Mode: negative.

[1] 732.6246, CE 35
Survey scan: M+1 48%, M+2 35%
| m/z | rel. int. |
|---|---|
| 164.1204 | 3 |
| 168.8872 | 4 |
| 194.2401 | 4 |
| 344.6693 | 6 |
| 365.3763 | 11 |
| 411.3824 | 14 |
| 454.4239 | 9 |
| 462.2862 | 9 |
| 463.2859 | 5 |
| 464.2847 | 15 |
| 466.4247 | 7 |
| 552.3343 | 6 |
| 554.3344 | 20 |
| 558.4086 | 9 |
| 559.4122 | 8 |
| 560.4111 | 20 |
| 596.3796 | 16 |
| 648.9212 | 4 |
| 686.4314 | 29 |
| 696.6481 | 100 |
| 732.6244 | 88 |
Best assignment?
Losses from the precursor: HCl to 696.6481. Ranked ion formulas (unconfirmed): C43H87ClNO5- 0.14. Retention time: 580 s.

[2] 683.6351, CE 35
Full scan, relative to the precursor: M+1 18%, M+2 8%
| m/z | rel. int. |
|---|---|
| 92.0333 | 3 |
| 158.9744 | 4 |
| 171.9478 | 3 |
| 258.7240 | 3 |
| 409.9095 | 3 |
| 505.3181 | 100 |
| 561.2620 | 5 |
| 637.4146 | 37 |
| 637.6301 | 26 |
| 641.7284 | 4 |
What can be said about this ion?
Best ion formula, uncertain: C42H84NO5-. What was isolated is the M+1 isotope of that ion. Retention time: 617 s.

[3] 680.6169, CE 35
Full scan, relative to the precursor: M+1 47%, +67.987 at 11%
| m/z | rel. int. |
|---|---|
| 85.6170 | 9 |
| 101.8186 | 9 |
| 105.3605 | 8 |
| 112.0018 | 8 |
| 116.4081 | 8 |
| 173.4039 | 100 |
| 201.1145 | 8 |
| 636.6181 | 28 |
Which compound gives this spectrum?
Best ion formula, uncertain: C42H82NO5-. This scan alone may not settle the call. Some main peaks are unassigned, so the spectrum may be mixed. Retention time: 607 s.

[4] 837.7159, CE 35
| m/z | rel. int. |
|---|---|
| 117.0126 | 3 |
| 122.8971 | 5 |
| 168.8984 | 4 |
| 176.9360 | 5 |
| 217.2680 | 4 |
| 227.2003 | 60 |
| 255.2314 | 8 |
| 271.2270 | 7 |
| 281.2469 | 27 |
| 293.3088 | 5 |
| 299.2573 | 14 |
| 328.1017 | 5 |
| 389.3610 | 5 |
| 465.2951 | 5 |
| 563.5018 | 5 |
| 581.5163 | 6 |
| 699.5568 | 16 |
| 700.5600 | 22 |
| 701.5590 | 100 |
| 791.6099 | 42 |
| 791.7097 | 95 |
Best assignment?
Best ion formula, uncertain: C51H97O8-. The spectrum may be mixed. Retention time: 622 s.
Peak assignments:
- m/z 227.2003 C14H27O2-
- m/z 255.2314 C16H31O2-
- m/z 271.2270 C16H31O3-
- m/z 281.2469 C18H33O2-
- m/z 299.2573 C18H35O3-
- m/z 389.3610 C23H49O4-
- m/z 563.5018 C36H67O4-
- m/z 581.5163 C36H69O5-
- m/z 791.7097 C50H95O6- (CH2O2 lost)

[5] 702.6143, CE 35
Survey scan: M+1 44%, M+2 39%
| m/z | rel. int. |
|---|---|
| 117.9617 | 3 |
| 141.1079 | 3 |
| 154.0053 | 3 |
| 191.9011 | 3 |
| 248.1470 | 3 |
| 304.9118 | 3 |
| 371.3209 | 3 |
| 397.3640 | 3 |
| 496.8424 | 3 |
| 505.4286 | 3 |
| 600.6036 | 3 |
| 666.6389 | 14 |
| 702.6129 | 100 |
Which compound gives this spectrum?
Losses from the precursor: HCl to 666.6389. Ranked ion formulas (unconfirmed): C42H85ClNO4- 0.19. Retention time: 610 s.

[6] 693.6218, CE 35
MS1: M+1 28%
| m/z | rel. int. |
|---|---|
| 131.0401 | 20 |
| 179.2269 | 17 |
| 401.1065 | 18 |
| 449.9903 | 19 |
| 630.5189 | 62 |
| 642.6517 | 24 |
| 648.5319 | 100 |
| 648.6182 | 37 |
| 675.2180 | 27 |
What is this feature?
The ion is C43H82NO5-. What was isolated is the M+1 isotope of that ion. Retention time: 585 s.

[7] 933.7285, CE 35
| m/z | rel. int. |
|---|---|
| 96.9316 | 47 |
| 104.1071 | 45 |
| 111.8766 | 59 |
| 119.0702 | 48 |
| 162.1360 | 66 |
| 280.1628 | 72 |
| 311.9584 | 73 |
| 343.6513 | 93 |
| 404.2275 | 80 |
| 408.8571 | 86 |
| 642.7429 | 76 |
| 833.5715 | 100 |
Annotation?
Best ion formula, uncertain: C56H101O10-. This scan alone may not settle the call. Some main peaks are unassigned, so the spectrum may be mixed. The spectrum may be mixed. Retention time: 633 s.

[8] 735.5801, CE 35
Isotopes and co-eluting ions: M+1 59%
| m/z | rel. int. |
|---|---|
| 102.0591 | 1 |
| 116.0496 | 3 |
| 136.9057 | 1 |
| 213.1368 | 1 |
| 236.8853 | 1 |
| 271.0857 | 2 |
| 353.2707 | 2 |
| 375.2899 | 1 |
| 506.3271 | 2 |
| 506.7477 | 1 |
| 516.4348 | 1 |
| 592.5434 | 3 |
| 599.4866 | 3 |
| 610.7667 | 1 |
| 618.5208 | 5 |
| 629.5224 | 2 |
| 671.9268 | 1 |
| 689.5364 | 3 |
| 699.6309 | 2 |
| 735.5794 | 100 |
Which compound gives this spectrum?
Losses from the precursor: C2H6O to 689.5364. Ranked ion formulas (unconfirmed): C43H80N2O5P- 0.09. Retention time: 573 s.

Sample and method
Organism or sample type: Homo sapiens
Mass spectrometer: Obitrap ID-X Tribrid
Method: HILIC, negative ESI, metabolomics
Time: 834 days post-mortem
Clinical group: deceased body donor
Decomposition stage: Skeletonised
Material: tibial bone
Title: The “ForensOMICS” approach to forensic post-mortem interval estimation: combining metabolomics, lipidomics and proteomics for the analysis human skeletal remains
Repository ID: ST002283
